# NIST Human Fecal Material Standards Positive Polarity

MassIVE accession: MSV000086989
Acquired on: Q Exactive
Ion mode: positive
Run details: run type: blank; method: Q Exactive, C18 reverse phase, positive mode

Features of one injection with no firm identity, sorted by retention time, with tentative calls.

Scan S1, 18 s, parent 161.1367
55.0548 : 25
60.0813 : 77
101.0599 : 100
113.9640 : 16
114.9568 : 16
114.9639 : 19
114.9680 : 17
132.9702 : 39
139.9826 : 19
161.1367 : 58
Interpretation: The ion is C8H18NO2+. What was isolated is the M+1 isotope of that ion. Estimated probability 0.97.

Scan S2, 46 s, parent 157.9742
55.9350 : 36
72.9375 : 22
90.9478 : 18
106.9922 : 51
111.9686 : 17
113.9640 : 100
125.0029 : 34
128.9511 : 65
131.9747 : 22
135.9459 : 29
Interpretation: Likely inorganic or metal-containing ion. Estimated probability 0.80.

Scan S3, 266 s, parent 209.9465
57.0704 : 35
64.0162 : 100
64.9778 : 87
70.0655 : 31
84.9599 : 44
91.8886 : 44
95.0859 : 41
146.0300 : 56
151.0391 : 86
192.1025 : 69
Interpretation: No confident formula. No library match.
